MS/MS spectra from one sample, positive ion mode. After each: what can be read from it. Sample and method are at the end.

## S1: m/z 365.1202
strong (>30%): 191.0701 [C11H11O3+] 287.0887 [C14H16NaO5+ (C2H6O3 lost)] 333.0940 [C15H18NaO7+ (CH4O lost)] 365.1210 [precursor]
medium (5-30%): 164.0705 213.0521 [C11H10NaO3+] 225.0516 248.0550 255.0625 269.0787 283.0575 315.0836 347.1105 [C16H20NaO7+ (H2O lost)]
weak (<5%): 85.0289 95.0860 159.0445 [C10H7O2+] 159.1168 199.1485 201.1637 203.0527 220.0604 223.0376 231.0638 238.0712 241.0470 257.0779 269.0429 301.0687
Result: Tentative composition C16H22NaO8+. Retention time: 3.4 min.

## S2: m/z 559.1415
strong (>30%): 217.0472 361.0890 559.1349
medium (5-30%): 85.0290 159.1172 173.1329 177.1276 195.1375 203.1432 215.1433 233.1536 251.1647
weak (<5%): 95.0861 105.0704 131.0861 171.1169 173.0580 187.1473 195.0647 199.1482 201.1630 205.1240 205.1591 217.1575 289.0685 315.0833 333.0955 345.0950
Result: Small ions: 173.1329 C13H17+, 159.1172 C12H15+, 85.0290 C4H5O2+. Candidate ion formulas, none certain: C25H28NaO13+ 0.43. Retention time: 3.1 min.

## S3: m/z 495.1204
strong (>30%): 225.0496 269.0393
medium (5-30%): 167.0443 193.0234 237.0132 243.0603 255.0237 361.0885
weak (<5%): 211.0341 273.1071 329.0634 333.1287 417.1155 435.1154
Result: Candidate ion formulas, none certain: C17H27N4O9S2+ 0.09. Retention time: 3.3 min.

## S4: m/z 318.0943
strong (>30%): 318.0945 [precursor]
medium (5-30%): 177.0183 [C9H5O4+] 256.0940 [C13H15NNaO3+ (CH2O3 lost)] 277.0673 300.0836
weak (<5%): 86.0968 [C5H12N+] 135.8536 149.0234 [C8H5O3+] 188.0705 [C11H10NO2+] 191.0335 [C10H7O4+] 191.0704 [C11H11O3+] 205.0959 209.0444 [C10H9O5+] 210.7582 215.0314 [C10H8NaO4+] 219.0294 [C11H7O5+ (C3H10NNaO lost)] 223.0595 242.0778 286.0690 [C13H13NNaO5+ (CH4O lost)]
Result: C14H17NNaO6+; most likely C14H17NO6 as [M+Na]+. No structure assigned. Retention time: 3.1 min.

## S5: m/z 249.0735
strong (>30%): 199.0365 231.0627 [C11H12NaO4+ (H2O lost)]
medium (5-30%): 203.0679 [C10H12NaO3+ (CH2O2 lost)] 213.0520 249.0742 [precursor]
weak (<5%): 203.1433 213.1275 231.1371
Result: [M+Na]+ of C11H14O5; best candidate, uncertain: Genipin, COC(=O)C1=COC(O)C2C(CO)=CCC12. Retention time: 3.1 min.
Possible structures for C11H14O5 [M+Na]+ (probability): Genipin, COC(=O)C1=COC(O)C2C(CO)=CCC12: 0.58; COC(=O)C1=C2CCC(C)=C2C(O)OC1O: 0.07; not listed: 0.35

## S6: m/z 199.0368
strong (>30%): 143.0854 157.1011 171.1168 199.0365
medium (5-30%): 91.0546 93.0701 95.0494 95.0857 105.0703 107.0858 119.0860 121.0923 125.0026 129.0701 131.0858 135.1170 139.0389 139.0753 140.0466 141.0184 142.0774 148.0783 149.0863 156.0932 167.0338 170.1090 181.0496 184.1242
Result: Tentative composition C10H8NaO3+. May be an in-source fragment. Retention time: 3.4 min.

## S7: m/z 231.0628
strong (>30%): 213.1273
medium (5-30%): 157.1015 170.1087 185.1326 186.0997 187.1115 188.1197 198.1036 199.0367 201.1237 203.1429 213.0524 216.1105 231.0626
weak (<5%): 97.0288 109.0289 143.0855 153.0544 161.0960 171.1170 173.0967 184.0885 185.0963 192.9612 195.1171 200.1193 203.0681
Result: C11H12NaO4+; most likely C11H12O4 as [M+Na]+. No structure assigned. Much of the strong signal is not assigned to this ion. Retention time: 3.1 min.

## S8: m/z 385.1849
strong (>30%): 189.1272 [C13H17O+] 207.1377 [C13H19O2+]
medium (5-30%): 95.0859 [C7H11+] 97.0288 [C5H5O2+] 105.0701 [C8H9+] 107.0858 [C8H11+] 119.0856 [C9H11+] 123.0805 [C8H11O+] 147.1167 [C11H15+] 149.0960 [C10H13O+] 151.0752 [C9H11O2+] 161.1323 [C12H17+] 165.1272 [C11H17O+] 171.1166 [C13H15+] 179.1428 [C12H19O+] 225.1482 [C13H21O3+]
weak (<5%): 83.0496 85.0289 121.1013 [C9H13+] 123.1168 133.0648 133.1012 [C10H13+] 143.0338 145.1011 147.0803 161.0442 231.0625 235.1324
Result: C19H29O8+; most likely C19H28O8 as [M+H]+. No structure assigned. Retention time: 3.3 min.

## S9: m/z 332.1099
strong (>30%): 109.0263 [C4H6NaO2+] 332.1102 [precursor]
medium (5-30%): 207.0651 [C11H11O4+] 246.0732 [C11H13NNaO4+ (C4H6O2 lost)] 300.0838 [C14H15NNaO5+ (CH4O lost)] 314.0993 [C15H17NNaO5+ (H2O lost)]
weak (<5%): 126.0527 [C4H9NNaO2+] 147.0438 175.0391
Result: C15H19NNaO6+; most likely C15H19NO6 as [M+Na]+. No structure assigned. Retention time: 3.2 min.
Possible structures for C15H19NO6 [M+Na]+ (probability): COc1cc(C=CC(=O)NCCCC(=O)O)cc(OC)c1O (in silico): 0.18; not listed: 0.82

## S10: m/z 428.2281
strong (>30%): 213.1273 [C15H17O+] 231.1378 [C15H19O2+] 249.1483 [C15H21O3+]
medium (5-30%): 185.1324 [C14H17+] 198.1038 [C14H14O+•] 201.1273 [C14H17O+] 222.1122 [C12H16NO3+]
weak (<5%): 85.0290 157.1011 [C12H13+] 170.1091 171.1173 195.1169
Result: Tentatively Pteroside D, Cc1cc2c(c(C)c1CCOC1OC(CO)C(O)C(O)C1O)C(=O)C(C)(C)C2O or a related isomer (C21H30O8, [M+NH4]+). Retention time: 3.3 min.
Possible structures for C21H30O8 [M+NH4]+ (probability): Pteroside D, Cc1cc2c(c(C)c1CCOC1OC(CO)C(O)C(O)C1O)C(=O)C(C)(C)C2O: 0.31; Pteroside A, Cc1cc2c(c(C)c1CCOC1OC(CO)C(O)C(O)C1O)C(=O)C(C)(CO)C2: 0.24; Cc1cc2c(c(CO)c1CCOC1OC(CO)C(O)C(O)C1O)C(=O)C(C)C2C: 0.04; not listed: 0.41

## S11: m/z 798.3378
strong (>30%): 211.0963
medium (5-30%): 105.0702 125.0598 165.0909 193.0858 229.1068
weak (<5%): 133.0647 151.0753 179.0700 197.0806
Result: Small ions: 125.0598 C7H9O2+, 105.0702 C8H9+. Retention time: 3.2 min.

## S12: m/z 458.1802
strong (>30%): 251.1148 [C13H17NO4+•] 252.1227 [C13H18NO4+]
medium (5-30%): 175.0388 [C10H7O3+] 193.0494 [C10H9O4+] 207.0650 [C11H11O4+] 234.1121 [C13H16NO3+] 236.0914 [C12H14NO4+] 250.1067 458.1803 [precursor]
weak (<5%): 147.0438 231.0626 232.0660
Result: Tentative composition C24H28NO8+. A better scan would help confirm this. Retention time: 3.3 min.

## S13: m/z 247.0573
strong (>30%): 247.0574 [precursor]
medium (5-30%): 171.0416 [C9H8NaO2+ (C2H4O3 lost)] 203.0677 [C10H12NaO3+ (CO2 lost)] 215.0313 [C10H8NaO4+ (CH4O lost)]
weak (<5%): 187.0365 [C9H8NaO3+ (C2H4O2 lost)] 215.0687 219.0633 [C10H12NaO4+ (CO lost)]
Result: C11H12NaO5+; most likely C11H12O5 as [M+Na]+. No structure assigned. Retention time: 3.2 min.

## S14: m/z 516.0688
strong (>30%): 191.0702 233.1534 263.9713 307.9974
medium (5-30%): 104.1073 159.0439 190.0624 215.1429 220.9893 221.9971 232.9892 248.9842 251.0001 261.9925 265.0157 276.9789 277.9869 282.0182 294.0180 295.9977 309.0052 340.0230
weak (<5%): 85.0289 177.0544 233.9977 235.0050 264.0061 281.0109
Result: Likely metal adduct ion. Retention time: 3.3 min.

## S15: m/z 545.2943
strong (>30%): 85.0289 [C4H5O2+] 159.1167 [C12H15+] 173.1324 [C13H17+] 201.1636 [C15H21+] 219.1742 [C15H23O+] 237.1847 [C15H25O2+]
medium (5-30%): 81.0704 [C6H9+] 83.0496 [C5H7O+] 95.0859 [C7H11+] 105.0704 [C8H9+] 107.0858 [C8H11+] 111.0442 [C6H7O2+] 119.0859 [C9H11+] 129.0547 [C6H9O3+] 131.0854 [C10H11+] 145.1011 [C11H13+] 147.0651 [C6H11O4+] 147.1165 [C11H15+] 161.1323 [C12H17+] 175.1479 [C13H19+] 179.1428 [C12H19O+] 193.1590 [C13H21O+] 545.2914 [precursor]
weak (<5%): 93.0701 109.1018 [C8H13+] 127.0391 189.1643 203.1793 [C15H23+]
Result: Tentative composition C27H45O11+. Retention time: 3.4 min.

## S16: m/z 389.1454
strong (>30%): 97.0287 [C5H5O2+] 105.0701 [C8H9+] 165.0909 [C10H13O2+] 211.0963 [C11H15O4+]
medium (5-30%): 79.0547 [C6H7+] 125.0597 [C7H9O2+] 133.0651 [C9H9O+] 151.0756 [C9H11O2+] 179.0704 [C10H11O3+] 193.0859 [C11H13O3+] 197.0806 [C10H13O4+] 198.0286 199.0367 215.0707 216.0742 247.0975 [C14H15O4+] 248.0991
weak (<5%): 81.0705 [C6H9+] 85.0289 [C4H5O2+] 107.0492 [C7H7O+] 171.0409 177.0558 193.0500 202.0577 204.1109 231.0623 261.9893 283.0996
Result: C17H25O10+; most likely C17H24O10 as [M+H]+. No structure assigned. Retention time: 3.4 min.

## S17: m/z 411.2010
strong (>30%): 189.1272 [C13H17O+] 231.0627 249.1482 [C15H21O3+]
medium (5-30%): 85.0289 [C4H5O2+] 159.1167 [C12H15+] 161.0959 [C11H13O+] 171.1166 [C13H15+] 173.0960 [C12H13O+] 174.1038 [C12H14O+•] 175.1115 [C12H15O+] 177.1273 [C12H17O+] 185.1324 [C14H17+] 187.1116 [C13H15O+] 199.0365 201.1273 [C14H17O+] 203.0522 203.1430 [C14H19O+] 213.1272 [C15H17O+] 219.1377 [C14H19O2+] 231.1377 [C15H19O2+] 411.1978 [precursor]
weak (<5%): 119.0857 [C9H11+] 135.0804 [C9H11O+] 147.0803 [C10H11O+] 157.1010 161.1324 173.1324 [C13H17+] 215.1432
Result: C21H31O8+; most likely C21H30O8 as [M+H]+. No structure assigned. Retention time: 3.2 min.

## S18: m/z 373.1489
strong (>30%): 105.0702 [C8H9+] 125.0598 [C7H9O2+] 165.0909 [C10H13O2+] 211.0963 [C11H15O4+]
medium (5-30%): 79.0548 [C6H7+] 81.0704 [C6H9+] 107.0494 [C7H7O+] 133.0648 [C9H9O+] 149.0598 [C9H9O2+] 151.0753 [C9H11O2+] 159.0440 [C10H7O2+] 177.0545 [C10H9O3+] 191.0701 [C11H11O3+] 193.0859 [C11H13O3+] 251.0569 260.0620 279.0172 297.0277
weak (<5%): 97.0652 179.0717 192.0736 197.0833 228.0359 230.0515 235.0448 [C8H11O8+] 237.0067 244.0498 311.0432
Result: C17H25O9+; most likely C17H24O9 as [M+H]+. No structure assigned. Retention time: 3.3 min.

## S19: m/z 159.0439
strong (>30%): 103.0546 [C8H7+ (C2O2 lost)] 131.0491 [C9H7O+ (CO lost)] 159.0440 [precursor]
medium (5-30%): 77.0392 [C6H5+ (C4H2O2 lost)] 79.0548 95.0496 128.9508 135.9454 146.9615 149.0597
weak (<5%): 88.9689 90.9482 99.0445 102.0468 105.0448 107.0495 107.9507 117.9596 131.0855
Result: Tentative composition C10H7O2+. Retention time: 3.3 min.

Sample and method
Sample origin: Stachytarpheta cayennensis
Acquired on: Q Exactive
Latitude and longitude as deposited: 21.64 N, 158.05 W
Method: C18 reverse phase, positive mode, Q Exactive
Material: plant
Extract: methanol-water (4:1)
Title: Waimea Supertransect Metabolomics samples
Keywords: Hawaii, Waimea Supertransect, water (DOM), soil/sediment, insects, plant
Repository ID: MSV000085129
